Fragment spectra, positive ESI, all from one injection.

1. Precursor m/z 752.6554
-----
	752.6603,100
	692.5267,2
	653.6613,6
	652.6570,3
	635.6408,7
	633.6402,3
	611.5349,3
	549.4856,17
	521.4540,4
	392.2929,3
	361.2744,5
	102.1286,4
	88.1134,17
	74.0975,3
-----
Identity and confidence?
By mass alone: 102.1286 C6H16N+. RT = 525 s

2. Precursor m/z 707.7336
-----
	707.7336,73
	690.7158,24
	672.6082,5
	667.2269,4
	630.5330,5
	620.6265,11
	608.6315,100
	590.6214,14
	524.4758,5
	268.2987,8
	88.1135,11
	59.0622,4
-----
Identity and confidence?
Ranked ion formulas (unconfirmed): C46H95N2O2+, score 0.11. RT = 529 s

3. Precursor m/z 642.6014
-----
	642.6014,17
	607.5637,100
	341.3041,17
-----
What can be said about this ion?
Best ion formula, uncertain: C39H80NO5+. RT = 530 s.
Assigned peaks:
- m/z 341.3041 C21H41O3+
- m/z 607.5637 C39H75O4+ loss of H2O + NH3
- m/z 642.6014 C39H80NO5+ precursor

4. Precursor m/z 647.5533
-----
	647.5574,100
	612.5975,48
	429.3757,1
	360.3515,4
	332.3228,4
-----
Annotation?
Best ion formula, uncertain: C39H76NaO5+. RT = 530 s

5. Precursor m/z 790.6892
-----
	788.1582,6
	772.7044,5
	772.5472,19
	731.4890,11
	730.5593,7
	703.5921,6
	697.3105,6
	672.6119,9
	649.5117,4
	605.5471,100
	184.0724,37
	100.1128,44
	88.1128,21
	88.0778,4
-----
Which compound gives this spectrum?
By mass alone: 100.1128 C6H14N+, 88.1128 C5H14N+. RT = 534 s

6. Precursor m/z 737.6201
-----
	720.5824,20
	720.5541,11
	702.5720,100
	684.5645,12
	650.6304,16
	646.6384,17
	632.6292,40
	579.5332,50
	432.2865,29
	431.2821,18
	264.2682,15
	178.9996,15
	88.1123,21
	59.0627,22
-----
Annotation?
Best ion formula, uncertain: C47H81N2O4+. Another ion of the same compound would help confirm this. RT = 541 s

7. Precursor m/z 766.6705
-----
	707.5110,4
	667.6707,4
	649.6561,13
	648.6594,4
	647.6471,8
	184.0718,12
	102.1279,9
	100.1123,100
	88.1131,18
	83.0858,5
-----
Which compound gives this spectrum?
By mass alone: 102.1279 C6H16N+, 100.1123 C6H14N+. RT = 542 s

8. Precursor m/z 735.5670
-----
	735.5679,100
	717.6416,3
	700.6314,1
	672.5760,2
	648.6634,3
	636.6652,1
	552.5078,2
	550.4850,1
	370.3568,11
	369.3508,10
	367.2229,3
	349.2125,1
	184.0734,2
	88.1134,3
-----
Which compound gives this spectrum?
Likely the lipid CE 22:6;O (C49H76O3, [M+Na]+). Another ion of the same compound would help confirm this. RT = 549 s.
Assigned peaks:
- m/z 349.2125 C22H30NaO2+
- m/z 367.2229 C22H32NaO3+
- m/z 735.5679 C49H76NaO3+ precursor

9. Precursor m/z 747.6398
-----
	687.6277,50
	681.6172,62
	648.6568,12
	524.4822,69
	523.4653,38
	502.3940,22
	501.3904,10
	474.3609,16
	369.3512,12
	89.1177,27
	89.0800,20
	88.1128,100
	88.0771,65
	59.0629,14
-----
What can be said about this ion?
Best ion formula, uncertain: C49H83N2O3+. Another ion of the same compound would help confirm this. RT = 552 s.
Assigned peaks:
- m/z 88.1128 C5H14N+
- m/z 369.3512 C27H45+
- m/z 474.3609 C32H46N2O+•
- m/z 502.3940 C34H50N2O+•
- m/z 523.4653 C35H59N2O+
- m/z 524.4822 C36H62NO+
- m/z 681.6172 C46H81O3+ loss of C3H2N2

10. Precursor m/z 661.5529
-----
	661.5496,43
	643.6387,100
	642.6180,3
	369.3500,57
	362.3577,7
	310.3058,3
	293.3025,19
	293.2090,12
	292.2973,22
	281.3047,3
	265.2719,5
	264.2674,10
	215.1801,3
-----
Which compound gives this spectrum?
Best ion formula, uncertain: C45H73O3+. A better scan would help confirm this. RT = 553 s

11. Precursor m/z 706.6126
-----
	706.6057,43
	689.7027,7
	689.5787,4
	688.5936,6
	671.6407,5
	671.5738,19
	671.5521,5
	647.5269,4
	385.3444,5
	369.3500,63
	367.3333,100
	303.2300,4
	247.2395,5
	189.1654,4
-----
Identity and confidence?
Composition C47H80NO3+; not identified further. A better scan would help confirm this. RT = 553 s

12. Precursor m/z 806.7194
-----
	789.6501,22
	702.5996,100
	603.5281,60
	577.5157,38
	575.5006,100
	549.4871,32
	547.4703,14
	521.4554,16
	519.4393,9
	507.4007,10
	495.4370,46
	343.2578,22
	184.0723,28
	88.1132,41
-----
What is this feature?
Composition C50H96NO6+; not identified further. RT = 554 s

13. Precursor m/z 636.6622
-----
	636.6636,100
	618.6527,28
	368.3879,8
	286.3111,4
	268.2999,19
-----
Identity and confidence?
Tentatively N-[(2S,3R)-3-hydroxyoctadecan-2-yl]tetracosanamide, CCCCCCCCCCCCCCCCCCCCCCCC(=O)NC(C)C(O)CCCCCCCCCCCCCCC or a related isomer (C42H85NO2, [M+H]+). RT = 555 s.
Structure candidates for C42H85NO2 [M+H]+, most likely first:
- N-[(2S,3R)-3-hydroxyoctadecan-2-yl]tetracosanamide, CCCCCCCCCCCCCCCCCCCCCCCC(=O)NC(C)C(O)CCCCCCCCCCCCCCC (53%)
- N-(1-hydroxyoctadecan-2-yl)tetracosanamide, CCCCCCCCCCCCCCCCCCCCCCCC(=O)NC(CO)CCCCCCCCCCCCCCCC (5%)
- not listed (42%)
Assigned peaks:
- m/z 268.2999 C18H38N+
- m/z 286.3111 C18H40NO+
- m/z 368.3879 C24H50NO+
- m/z 618.6527 C42H84NO+ loss of H2O
- m/z 636.6636 C42H86NO2+ precursor

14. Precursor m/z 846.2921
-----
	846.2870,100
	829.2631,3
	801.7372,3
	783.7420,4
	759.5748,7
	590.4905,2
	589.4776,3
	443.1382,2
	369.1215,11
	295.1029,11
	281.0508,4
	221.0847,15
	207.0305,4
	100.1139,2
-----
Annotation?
Reads as siloxane background ion. RT = 562 s

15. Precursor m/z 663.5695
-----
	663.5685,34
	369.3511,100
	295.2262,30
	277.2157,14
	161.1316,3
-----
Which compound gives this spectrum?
Ion C45H75O3+, likely [M+H]+ of C45H74O3; structure open. Likely class: Steroids and steroid derivatives. RT = 563 s.
Structure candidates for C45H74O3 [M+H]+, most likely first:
- CCCCCc1oc(CCCCCCC(=O)OC2CCC3(C)C(=CCC4C3CCC3(C)C(C(C)CCCC(C)C)CCC43)C2)c(C)c1C (14%)
- not listed (86%)
Assigned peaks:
- m/z 277.2157 C18H29O2+
- m/z 295.2262 C18H31O3+
- m/z 369.3511 C27H45+
- m/z 663.5685 C45H75O3+ precursor

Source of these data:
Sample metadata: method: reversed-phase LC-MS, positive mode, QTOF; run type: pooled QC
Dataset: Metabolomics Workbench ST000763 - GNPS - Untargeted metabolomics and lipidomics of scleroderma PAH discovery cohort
